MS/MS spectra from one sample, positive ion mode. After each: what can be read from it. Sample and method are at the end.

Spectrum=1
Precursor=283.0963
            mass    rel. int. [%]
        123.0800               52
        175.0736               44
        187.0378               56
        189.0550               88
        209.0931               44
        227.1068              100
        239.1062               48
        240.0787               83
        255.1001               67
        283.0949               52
C17H15O4+; most likely C17H14O4 as [M+H]+. No structure assigned. RT 5.2 min.

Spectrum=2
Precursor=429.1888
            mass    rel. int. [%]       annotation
        121.0651               30         C8H9O+
        179.0308               48      C7H8NaO4+
        221.0408               50     C9H10NaO5+
        253.1930               27
        271.2068               29
        383.1849               51
        384.1880               17
        411.1805               52
        412.1841               20
        429.1889              100      precursor
Tentative composition C22H30NaO7+. Estimated probability 0.78. RT 5.0 min.

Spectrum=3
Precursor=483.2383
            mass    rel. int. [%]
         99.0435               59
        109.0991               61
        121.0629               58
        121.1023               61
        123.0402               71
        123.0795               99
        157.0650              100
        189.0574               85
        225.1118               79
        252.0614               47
Small ions: 99.0435 C5H7O2+. No formula scored well. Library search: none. RT 5.6 min.

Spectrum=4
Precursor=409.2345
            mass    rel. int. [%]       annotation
         95.0851               10         C7H11+
         97.0634                8
        109.1005                6         C8H13+
        123.0791                8
        149.1303                6
        209.0769                7     C9H14NaO4+
        223.0945                7
        333.1121               22
        334.1155               11
        409.2351              100      precursor
Tentative composition C24H34NaO4+. Estimated probability 0.86. RT 5.7 min.
Structure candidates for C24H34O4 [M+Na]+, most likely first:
Algestone acetonide, CC(=O)C12OC(C)(C)OC1CC1C3CCC4=CC(=O)CCC4(C)C3CCC12C (26%)
Proligestone, CCC1OC2(C(C)=O)CCC3(O1)C1CCC4=CC(=O)CCC4(C)C1CCC23C (13%)
CC(=O)OCC=C1CCC2C3CCC4=CC(=O)C(C)CC4(C)C3C(O)CC12C (8%)
CC(=O)OCC=C1CCC2C3CC(C)C4=CC(=O)CCC4(C)C3C(O)CC12C (7%)
something else (46%)

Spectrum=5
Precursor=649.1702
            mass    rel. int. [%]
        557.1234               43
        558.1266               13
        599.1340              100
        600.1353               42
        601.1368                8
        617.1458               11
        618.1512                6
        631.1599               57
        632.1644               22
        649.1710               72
Mass differences fit H2O to 631.1599. Tentative formulas, best first: C26H32ClF2N4O11+ (score 0.50, explains 96%). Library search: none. RT 5.2 min.

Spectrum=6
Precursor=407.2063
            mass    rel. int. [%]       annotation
         83.0847                5         C6H11+
         93.0695               12          C7H9+
        107.0848                8         C8H11+
        121.0638              100         C8H9O+
        122.0680                9
        139.0377               21        C7H7O3+
        163.1481                6        C12H19+
        191.1422               28       C13H19O+
        192.1471                5
        199.0581               11
Tentative composition C22H31O7+. Estimated probability 0.84. RT 5.0 min.

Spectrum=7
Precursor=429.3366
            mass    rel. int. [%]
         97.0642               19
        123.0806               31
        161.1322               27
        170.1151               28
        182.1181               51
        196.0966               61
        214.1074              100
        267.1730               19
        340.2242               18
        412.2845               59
Tentative composition C28H45O3+. Some main peaks are unassigned, so the spectrum may be mixed. RT 5.4 min.

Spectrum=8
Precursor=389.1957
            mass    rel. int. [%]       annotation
        109.0636                6         C7H9O+
        121.0638              100         C8H9O+
        122.0682               12
        123.0785                7
        149.0220               17        C8H5O3+
        167.0323               11
        185.0435                9        C8H9O5+
        191.1447                8
        199.0599               21 C9H11O5+ (C13H18O lost)
        200.0615                6
Tentative composition C22H29O6+. Estimated probability 0.83. RT 5.1 min.

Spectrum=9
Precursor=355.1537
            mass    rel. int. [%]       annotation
         97.0652                5         C6H9O+
        133.0280                5        C8H5O2+
        135.0445                5        C8H7O2+
        163.0383              100 C9H7O3+ (C12H16O2 lost)
        164.0415               10
        225.0907               12 C15H13O2+ (C6H10O3 lost)
        253.0852               37 C16H13O3+ (C5H10O2 lost)
        254.0889                8
        281.0805               26 C17H13O4+ (C4H10O lost)
        282.0845                5
C21H23O5+; most likely C21H22O5 as [M+H]+. No structure assigned. Estimated probability 0.84. RT 5.2 min.

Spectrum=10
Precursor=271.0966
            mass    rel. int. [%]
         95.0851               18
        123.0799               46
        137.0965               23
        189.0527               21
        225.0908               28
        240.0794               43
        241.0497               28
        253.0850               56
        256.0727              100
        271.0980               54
Mass differences fit H2O to 253.0850, CH2O2 to 225.0908. No formula scored well. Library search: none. RT 5.2 min.

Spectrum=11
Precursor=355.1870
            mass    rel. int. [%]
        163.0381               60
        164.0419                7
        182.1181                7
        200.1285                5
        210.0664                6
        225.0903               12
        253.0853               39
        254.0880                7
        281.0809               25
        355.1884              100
The ion is C20H28NaO4+. Another ion of the same compound would help confirm this. RT 5.1 min.

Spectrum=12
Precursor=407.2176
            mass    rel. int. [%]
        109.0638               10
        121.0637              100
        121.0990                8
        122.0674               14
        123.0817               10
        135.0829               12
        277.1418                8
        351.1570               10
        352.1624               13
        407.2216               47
No formula scored well. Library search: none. RT 5.6 min.

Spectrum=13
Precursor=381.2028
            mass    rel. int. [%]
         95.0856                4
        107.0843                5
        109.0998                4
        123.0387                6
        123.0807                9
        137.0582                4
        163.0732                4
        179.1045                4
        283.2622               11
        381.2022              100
Tentative composition C22H30NaO4+. RT 5.3 min.

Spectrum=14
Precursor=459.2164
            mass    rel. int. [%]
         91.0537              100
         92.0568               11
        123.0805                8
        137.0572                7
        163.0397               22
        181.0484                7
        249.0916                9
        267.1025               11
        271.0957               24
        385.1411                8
Small ions: 91.0537 C7H7+. No formula scored well. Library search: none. RT 5.7 min.

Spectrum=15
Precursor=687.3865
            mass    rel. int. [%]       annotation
         97.0648               13         C6H9O+
        123.0403               13
        123.0793               21
        137.0568               17     C6H10NaO2+
        181.0824               22     C8H14NaO3+
        211.0933               13     C9H16NaO4+
        237.1103               14      C13H17O4+
        355.1864              100    C20H28NaO4+
        356.1851               25
        671.1520               23
Tentative composition C40H56NaO8+. Estimated probability 0.60. RT 5.1 min.

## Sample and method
Species: Mycochaetophora gentianae
Mass spectrometer: impact HD
Preparation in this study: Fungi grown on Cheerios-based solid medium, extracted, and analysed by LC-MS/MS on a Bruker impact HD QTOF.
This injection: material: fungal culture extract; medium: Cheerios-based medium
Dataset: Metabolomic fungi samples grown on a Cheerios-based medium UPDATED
